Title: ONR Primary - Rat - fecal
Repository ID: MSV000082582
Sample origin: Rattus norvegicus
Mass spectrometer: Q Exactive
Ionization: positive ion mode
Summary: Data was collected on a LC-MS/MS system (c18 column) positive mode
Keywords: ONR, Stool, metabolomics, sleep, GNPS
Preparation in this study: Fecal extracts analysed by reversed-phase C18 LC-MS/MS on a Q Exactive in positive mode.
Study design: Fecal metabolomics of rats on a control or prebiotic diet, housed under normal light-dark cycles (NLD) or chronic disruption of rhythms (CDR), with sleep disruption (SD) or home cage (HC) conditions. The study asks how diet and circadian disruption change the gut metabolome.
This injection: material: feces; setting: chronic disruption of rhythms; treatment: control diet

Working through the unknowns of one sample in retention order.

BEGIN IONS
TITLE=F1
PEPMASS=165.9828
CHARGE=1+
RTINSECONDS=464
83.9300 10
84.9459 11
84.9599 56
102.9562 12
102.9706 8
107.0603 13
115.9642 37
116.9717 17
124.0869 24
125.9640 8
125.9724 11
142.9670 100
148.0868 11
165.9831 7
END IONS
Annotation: Likely inorganic or metal-containing ion.

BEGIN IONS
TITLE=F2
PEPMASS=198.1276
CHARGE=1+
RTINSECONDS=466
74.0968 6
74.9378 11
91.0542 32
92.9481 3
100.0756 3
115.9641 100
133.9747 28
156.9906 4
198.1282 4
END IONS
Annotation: Ion formula C14H16N+; adduct and structure open. Much of the strong signal is not assigned to this ion.

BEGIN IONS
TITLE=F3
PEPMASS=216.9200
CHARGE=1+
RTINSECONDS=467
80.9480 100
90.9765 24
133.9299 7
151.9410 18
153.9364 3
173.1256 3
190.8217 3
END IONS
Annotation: Likely inorganic or metal-containing ion.

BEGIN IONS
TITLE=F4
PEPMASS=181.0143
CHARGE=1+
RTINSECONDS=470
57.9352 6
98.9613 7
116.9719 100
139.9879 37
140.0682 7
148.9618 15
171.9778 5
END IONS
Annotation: Likely inorganic or metal-containing ion.

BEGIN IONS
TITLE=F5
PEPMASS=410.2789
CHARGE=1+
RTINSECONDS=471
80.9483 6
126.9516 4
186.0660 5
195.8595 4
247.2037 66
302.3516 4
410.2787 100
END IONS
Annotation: Tentative composition C25H36N3O2+. A better scan would help confirm this.
Annotated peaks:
  410.2787 = C25H36N3O2+ (precursor)
  247.2037 = C15H25N3+•
  186.0660 = C10H8N3O+

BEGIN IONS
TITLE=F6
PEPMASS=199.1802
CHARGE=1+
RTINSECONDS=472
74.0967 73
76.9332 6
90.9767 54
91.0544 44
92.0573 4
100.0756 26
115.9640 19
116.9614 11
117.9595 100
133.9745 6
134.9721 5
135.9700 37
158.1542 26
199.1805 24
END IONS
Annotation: Likely formula C11H22N2O ([M+H]+, ion C11H23N2O+). Much of the strong signal is not assigned to this ion.

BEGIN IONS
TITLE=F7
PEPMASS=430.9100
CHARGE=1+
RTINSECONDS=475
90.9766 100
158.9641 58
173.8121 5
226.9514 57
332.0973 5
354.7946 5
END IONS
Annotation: Likely inorganic or metal-containing ion.

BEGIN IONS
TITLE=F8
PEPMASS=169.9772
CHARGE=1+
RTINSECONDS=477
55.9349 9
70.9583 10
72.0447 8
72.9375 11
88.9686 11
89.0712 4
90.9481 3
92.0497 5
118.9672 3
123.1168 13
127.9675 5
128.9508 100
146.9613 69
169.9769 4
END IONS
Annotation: Likely inorganic or metal-containing ion.

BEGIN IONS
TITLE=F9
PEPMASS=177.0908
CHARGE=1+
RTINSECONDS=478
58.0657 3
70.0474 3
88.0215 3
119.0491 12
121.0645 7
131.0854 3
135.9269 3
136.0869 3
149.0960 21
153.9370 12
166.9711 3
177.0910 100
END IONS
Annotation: Ion formula C11H13O2+; adduct and structure open. A better scan would help confirm this.
Ranked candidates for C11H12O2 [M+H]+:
  Allyl phenylacetate, C=CCOC(=O)Cc1ccccc1, p=0.19
  3-(4-methoxyphenyl)-2-methylprop-2-enal, COc1ccc(C=C(C)C=O)cc1, p=0.07
  other, p=0.74
Annotated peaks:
  177.0910 = C11H13O2+ (precursor)
  149.0960 = C10H13O+ loss of CO
  131.0854 = C10H11+ loss of CH2O2
  121.0645 = C8H9O+ loss of C3H4O
  119.0491 = C8H7O+ loss of C3H6O

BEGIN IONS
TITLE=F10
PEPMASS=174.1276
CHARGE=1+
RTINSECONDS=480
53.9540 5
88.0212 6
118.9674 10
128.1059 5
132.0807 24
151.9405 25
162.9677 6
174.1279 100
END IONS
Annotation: Tentative composition C12H16N+.

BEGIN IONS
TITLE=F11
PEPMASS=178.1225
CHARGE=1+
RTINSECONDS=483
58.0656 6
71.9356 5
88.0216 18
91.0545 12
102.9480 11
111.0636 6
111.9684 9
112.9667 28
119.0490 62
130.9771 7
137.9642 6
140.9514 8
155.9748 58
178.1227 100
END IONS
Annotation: Tentative composition C11H16NO+. A better scan would help confirm this.

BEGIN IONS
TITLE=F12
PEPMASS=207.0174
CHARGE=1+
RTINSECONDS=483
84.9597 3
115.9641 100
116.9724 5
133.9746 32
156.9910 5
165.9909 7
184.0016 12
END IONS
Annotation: Likely inorganic or metal-containing ion.

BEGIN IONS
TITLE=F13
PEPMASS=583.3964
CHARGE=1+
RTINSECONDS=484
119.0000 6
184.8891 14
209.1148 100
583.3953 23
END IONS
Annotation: Tentative composition C34H56NaO6+.
Ranked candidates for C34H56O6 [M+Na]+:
  CC(=O)OC1CC2C3(C)CCC(OC(C)=O)C(C)(C)C3CCC2(C)C2(C)CCC(C3(C)CCC(C(C)(C)O)O3)C12, p=0.14
  other, p=0.86
Annotated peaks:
  583.3953 = C34H56NaO6+ (precursor)
  209.1148 = C10H18NaO3+

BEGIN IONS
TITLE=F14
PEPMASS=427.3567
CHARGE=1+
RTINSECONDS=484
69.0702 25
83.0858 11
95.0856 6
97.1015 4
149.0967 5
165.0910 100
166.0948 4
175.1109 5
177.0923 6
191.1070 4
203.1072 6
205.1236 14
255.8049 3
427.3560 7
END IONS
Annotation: [M+H]+ of C29H46O2; a weak lead is CC(C)=CCCC(C)=CCCC(C)CCCC1(C)CCc2c(C)c(O)c(C)c(C)c2O1 or something close to it. Likely class: Prenol lipids.
Ranked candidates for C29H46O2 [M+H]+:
  CC(C)=CCCC(C)=CCCC(C)CCCC1(C)CCc2c(C)c(O)c(C)c(C)c2O1, p=0.41
  other, p=0.59
Annotated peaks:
  427.3560 = C29H47O2+ (precursor)
  203.1072 = C13H15O2+
  191.1070 = C12H15O2+
  175.1109 = C12H15O+
  165.0910 = C10H13O2+
  149.0967 = C10H13O+
  97.1015 = C7H13+
  95.0856 = C7H11+
  83.0858 = C6H11+
  69.0702 = C5H9+

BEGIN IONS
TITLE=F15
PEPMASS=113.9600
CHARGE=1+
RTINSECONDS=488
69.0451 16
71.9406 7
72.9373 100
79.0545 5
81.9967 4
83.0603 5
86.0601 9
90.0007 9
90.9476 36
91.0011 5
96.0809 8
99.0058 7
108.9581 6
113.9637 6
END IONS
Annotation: Likely inorganic or metal-containing ion.

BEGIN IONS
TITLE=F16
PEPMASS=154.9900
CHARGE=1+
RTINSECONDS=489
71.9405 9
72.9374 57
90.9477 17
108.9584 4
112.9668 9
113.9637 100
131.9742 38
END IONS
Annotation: Likely inorganic or metal-containing ion.

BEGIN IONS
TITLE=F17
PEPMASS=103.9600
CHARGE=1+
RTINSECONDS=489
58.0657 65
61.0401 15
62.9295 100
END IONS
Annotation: Likely inorganic or metal-containing ion. A better scan would help confirm this.

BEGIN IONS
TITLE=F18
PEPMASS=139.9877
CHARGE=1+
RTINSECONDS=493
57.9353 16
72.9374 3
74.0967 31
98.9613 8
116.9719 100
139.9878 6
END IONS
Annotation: Likely inorganic or metal-containing ion. A better scan would help confirm this.

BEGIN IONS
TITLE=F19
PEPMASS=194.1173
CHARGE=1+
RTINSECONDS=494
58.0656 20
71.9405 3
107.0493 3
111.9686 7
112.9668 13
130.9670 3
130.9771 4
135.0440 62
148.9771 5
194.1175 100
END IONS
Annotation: Likely formula C11H16NO2 ([M]+, ion C11H16NO2+).
Ranked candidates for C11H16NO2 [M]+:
  (4-carboxyphenyl)methyl-trimethylazanium, C[N+](C)(C)Cc1ccc(C(=O)O)cc1, p=0.53
  other, p=0.47
Annotated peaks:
  194.1175 = C11H16NO2+ (precursor)
  135.0440 = C8H7O2+ loss of C3H9N
  107.0493 = C7H7O+ loss of C4H9NO
  58.0656 = C3H8N+

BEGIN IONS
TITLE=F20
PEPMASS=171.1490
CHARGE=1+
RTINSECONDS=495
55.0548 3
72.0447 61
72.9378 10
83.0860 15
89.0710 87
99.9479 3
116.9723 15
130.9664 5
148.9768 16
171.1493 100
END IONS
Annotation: [M+H]+ of C9H18N2O; best candidate, uncertain: 3-Cyclohexyl-1,1-dimethylurea, CN(C)C(=O)NC1CCCCC1.
Ranked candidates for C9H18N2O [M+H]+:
  3-Cyclohexyl-1,1-dimethylurea, CN(C)C(=O)NC1CCCCC1, p=0.59
  other, p=0.41
Annotated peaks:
  171.1493 = C9H19N2O+ (precursor)
  89.0710 = C3H9N2O+ loss of C6H10
  83.0860 = C6H11+ loss of C3H8N2O
  72.0447 = C3H6NO+ loss of C6H13N

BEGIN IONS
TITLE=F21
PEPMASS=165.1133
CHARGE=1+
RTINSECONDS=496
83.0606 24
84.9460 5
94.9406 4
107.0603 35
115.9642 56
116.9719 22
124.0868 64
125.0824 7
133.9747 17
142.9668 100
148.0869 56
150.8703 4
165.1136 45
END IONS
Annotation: Tentative composition C8H13N4+.

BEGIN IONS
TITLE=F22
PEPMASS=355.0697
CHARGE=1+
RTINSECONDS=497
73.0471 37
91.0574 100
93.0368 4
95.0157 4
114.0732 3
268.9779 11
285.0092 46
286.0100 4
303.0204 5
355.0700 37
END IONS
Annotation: Likely siloxane background ion.

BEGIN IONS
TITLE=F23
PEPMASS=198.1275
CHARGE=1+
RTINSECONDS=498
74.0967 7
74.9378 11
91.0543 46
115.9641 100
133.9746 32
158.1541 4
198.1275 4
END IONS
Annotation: Ion formula C14H16N+; adduct and structure open. Much of the strong signal is not assigned to this ion.

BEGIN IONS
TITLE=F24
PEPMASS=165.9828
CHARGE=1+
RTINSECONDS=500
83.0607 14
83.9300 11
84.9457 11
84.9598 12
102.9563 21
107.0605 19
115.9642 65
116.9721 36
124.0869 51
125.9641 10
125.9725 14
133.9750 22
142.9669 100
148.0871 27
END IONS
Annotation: Likely inorganic or metal-containing ion.

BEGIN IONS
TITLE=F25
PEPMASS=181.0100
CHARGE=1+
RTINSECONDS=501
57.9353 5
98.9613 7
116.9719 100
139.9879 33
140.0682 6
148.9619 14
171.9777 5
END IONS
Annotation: Likely inorganic or metal-containing ion.

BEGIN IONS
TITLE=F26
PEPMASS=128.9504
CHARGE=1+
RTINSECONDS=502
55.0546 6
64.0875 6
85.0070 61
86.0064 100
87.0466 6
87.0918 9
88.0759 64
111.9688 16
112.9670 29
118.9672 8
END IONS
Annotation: No confident match or formula.

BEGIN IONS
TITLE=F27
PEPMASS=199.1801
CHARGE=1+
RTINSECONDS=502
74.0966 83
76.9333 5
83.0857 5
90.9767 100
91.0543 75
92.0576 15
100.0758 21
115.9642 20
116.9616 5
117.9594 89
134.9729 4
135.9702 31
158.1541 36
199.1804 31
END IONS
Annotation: Tentative composition C11H23N2O+. Much of the strong signal is not assigned to this ion.

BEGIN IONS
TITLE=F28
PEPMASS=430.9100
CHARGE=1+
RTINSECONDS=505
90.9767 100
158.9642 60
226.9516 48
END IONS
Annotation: Likely inorganic or metal-containing ion.

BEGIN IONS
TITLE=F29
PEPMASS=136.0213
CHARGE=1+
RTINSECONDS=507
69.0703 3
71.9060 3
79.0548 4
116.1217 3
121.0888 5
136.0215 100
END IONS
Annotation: Tentative composition C7H6NS+.
